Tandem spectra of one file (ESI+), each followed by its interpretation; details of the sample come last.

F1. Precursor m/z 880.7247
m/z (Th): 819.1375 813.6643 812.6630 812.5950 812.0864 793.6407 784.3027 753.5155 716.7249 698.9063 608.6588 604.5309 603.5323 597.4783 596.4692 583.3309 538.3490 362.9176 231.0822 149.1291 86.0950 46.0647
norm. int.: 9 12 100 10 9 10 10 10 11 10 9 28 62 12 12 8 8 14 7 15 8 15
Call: Tentative composition C51H99N3O6P+. Another ion of the same compound would help confirm this. Estimated probability 0.58. Retention time: 1004 s.
Fragment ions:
- 46.0647 C2H8N+
- 149.1291 C6H17N2O2+
- 596.4692 C34H65N2O4P+•
- 597.4783 C34H66N2O4P+
- 716.7249 C48H94NO2+
- 793.6407 C48H90O6P+ loss of C3H9N3
- 812.6630 C46H91N3O6P+ loss of C5H8

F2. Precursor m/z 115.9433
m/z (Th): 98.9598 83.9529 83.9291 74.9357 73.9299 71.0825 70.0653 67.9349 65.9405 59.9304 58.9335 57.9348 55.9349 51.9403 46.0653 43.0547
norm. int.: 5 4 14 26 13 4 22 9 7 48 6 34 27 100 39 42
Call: No confident formula. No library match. Retention time: 979 s.

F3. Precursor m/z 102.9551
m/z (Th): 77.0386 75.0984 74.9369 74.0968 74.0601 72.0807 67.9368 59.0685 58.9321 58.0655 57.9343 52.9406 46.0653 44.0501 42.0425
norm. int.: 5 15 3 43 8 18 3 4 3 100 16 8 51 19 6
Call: Neutral losses: CH3NO to 57.9343. No confident formula. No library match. Retention time: 1006 s.

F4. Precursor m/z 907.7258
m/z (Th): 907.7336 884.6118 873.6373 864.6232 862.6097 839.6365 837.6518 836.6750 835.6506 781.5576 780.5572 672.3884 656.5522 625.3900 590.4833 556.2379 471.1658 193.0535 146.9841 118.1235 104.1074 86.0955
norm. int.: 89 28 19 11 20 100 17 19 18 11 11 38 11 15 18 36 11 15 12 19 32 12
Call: Small ions: 118.1235 C6H16NO+, 104.1074 C5H14NO+, 86.0955 C5H12N+. No confident formula. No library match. Retention time: 992 s.

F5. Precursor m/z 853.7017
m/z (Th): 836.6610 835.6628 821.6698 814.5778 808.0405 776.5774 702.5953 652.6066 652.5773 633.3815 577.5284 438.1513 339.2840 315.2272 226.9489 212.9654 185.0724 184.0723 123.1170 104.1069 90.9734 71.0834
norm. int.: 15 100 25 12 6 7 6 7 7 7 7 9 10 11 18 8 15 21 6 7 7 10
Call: Neutral losses: CH4O to 821.6698. Small ions: 123.1170 C9H15+, 104.1069 C5H14NO+. No confident formula. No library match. Retention time: 990 s.

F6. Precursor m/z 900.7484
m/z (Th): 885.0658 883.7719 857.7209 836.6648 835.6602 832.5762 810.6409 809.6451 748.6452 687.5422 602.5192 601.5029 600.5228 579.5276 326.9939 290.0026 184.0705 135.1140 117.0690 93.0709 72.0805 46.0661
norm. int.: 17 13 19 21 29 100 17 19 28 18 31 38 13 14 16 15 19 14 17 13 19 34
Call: Small ions: 93.0709 C7H9+, 72.0805 C4H10N+, 46.0661 C2H8N+. No confident formula. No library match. Retention time: 980 s.

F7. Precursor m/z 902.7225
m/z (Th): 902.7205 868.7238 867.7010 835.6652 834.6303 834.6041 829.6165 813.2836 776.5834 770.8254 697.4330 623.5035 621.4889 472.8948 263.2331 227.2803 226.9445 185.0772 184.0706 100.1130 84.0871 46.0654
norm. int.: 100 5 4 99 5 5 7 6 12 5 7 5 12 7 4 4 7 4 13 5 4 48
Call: Tentative composition C58H96NO6+. Estimated probability 0.52. Retention time: 1004 s.
Fragment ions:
- 46.0654 C2H8N+
- 100.1130 C6H14N+
- 621.4889 C41H65O4+
- 623.5035 C41H67O4+
- 776.5834 C49H78NO6+
- 902.7205 C58H96NO6+ precursor

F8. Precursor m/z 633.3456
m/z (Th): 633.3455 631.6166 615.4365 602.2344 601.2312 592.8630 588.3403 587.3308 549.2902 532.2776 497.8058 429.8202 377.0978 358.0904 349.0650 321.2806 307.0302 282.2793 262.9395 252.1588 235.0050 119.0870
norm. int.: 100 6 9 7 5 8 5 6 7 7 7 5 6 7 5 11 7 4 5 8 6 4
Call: No confident formula. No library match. Retention time: 982 s.

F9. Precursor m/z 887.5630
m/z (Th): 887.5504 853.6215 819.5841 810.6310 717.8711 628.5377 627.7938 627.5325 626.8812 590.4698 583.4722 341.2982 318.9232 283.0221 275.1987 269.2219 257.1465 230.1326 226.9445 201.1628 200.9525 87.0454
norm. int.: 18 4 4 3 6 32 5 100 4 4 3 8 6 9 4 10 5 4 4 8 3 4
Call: Likely formula C47H83O13P ([M+H]+, ion C47H84O13P+). Estimated probability 0.76. Retention time: 984 s.
Fragment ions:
- 201.1628 C15H21+
- 275.1987 C18H27O2+
- 627.5325 C41H71O4+

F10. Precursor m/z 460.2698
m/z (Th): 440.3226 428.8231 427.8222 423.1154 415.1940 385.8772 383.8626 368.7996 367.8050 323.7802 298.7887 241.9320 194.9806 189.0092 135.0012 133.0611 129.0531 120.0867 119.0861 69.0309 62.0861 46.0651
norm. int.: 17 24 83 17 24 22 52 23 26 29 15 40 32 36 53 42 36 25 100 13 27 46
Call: Small ions: 119.0861 C9H11+, 46.0651 C2H8N+. No confident formula. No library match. Retention time: 1005 s.

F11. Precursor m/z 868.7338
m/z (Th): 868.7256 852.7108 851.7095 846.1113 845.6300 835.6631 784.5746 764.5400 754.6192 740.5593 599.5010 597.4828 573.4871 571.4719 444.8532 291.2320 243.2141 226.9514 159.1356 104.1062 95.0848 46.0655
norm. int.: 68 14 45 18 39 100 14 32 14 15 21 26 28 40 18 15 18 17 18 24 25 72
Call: Neutral losses: NH3 to 851.7095. Small ions: 104.1062 C5H14NO+, 46.0655 C2H8N+. No confident formula. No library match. Retention time: 995 s.

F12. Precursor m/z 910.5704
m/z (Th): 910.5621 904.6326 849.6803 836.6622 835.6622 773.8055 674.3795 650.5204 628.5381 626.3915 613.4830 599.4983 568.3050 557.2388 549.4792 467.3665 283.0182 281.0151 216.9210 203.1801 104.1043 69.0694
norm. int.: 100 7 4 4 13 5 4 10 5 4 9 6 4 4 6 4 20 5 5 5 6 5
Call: Small ions: 69.0694 C5H9+. No confident formula. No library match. Retention time: 998 s.

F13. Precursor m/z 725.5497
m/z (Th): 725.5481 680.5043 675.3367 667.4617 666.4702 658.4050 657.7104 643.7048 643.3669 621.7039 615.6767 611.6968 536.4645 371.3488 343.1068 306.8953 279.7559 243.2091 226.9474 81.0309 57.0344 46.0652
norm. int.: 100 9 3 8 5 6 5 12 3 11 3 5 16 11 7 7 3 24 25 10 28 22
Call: Small ions: 57.0344 C3H5O+, 46.0652 C2H8N+. No confident formula. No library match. Retention time: 988 s.

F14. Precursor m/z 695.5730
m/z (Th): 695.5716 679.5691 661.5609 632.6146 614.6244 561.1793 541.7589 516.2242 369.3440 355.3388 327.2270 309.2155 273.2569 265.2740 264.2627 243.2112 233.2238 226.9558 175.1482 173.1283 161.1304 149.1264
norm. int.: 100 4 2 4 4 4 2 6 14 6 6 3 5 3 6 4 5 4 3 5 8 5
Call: Tentative composition C47H76NaO2+. Retention time: 996 s.

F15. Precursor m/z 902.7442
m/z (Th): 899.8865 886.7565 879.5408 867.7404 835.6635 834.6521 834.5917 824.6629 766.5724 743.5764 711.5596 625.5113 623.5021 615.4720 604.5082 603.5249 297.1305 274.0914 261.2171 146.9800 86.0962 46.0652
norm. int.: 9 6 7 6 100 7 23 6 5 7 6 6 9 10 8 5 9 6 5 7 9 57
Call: Small ions: 86.0962 C5H12N+, 46.0652 C2H8N+. No confident formula. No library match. Retention time: 1007 s.

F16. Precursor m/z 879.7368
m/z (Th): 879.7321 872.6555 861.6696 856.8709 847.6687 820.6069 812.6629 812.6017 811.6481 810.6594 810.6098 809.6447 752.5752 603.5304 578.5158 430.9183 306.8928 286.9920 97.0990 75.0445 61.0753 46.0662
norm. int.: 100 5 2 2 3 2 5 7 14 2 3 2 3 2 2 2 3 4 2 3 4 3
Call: Small ions: 75.0445 C3H7O2+, 61.0753 C2H9N2+, 46.0662 C2H8N+. No confident formula. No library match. Retention time: 989 s.

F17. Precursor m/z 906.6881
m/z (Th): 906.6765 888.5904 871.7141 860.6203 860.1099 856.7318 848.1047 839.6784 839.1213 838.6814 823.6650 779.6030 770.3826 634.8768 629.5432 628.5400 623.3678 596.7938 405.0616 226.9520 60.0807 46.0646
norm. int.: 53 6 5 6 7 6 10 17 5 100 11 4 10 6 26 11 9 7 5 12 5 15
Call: Small ions: 60.0807 C3H10N+, 46.0646 C2H8N+. No confident formula. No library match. Retention time: 1012 s.

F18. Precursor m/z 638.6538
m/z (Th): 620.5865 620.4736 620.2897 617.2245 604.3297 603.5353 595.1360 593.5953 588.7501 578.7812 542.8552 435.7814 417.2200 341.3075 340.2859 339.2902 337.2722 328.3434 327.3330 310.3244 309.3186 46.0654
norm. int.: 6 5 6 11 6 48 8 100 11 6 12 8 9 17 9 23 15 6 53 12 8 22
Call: Neutral losses: C2H7N to 593.5953. Small ions: 46.0654 C2H8N+. No confident formula. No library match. Retention time: 986 s.

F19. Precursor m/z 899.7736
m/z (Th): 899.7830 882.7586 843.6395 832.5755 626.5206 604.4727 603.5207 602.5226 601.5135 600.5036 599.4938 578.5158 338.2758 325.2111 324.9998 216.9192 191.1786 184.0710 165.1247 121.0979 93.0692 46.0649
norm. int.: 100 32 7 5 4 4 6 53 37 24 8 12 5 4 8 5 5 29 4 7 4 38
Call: Small ions: 46.0649 C2H8N+. No confident formula. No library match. Retention time: 1002 s.

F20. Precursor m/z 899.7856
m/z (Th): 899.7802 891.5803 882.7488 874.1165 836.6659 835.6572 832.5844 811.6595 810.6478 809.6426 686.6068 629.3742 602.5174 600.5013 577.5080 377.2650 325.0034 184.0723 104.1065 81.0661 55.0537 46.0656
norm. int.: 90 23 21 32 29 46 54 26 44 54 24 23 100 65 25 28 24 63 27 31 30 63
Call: Small ions: 104.1065 C5H14NO+, 55.0537 C4H7+, 46.0656 C2H8N+. No confident formula. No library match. Retention time: 976 s.

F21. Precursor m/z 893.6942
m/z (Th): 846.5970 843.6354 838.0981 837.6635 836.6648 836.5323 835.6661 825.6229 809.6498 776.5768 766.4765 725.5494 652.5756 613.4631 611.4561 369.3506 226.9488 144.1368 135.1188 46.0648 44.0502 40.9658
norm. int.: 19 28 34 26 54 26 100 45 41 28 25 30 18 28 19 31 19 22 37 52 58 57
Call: Small ions: 46.0648 C2H8N+, 44.0502 C2H6N+. No confident formula. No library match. Retention time: 978 s.

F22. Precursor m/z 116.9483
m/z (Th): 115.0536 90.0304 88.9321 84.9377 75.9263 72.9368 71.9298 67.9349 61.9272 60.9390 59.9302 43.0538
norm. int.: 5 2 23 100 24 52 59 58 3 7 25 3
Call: Likely inorganic or metal-containing ion. Estimated probability 0.80. Retention time: 1016 s.

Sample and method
Source: Homo sapiens
MS platform: 6545 Q-TOF LC/MS
Method: reversed-phase LC
Dose: 5 uL injection
Project: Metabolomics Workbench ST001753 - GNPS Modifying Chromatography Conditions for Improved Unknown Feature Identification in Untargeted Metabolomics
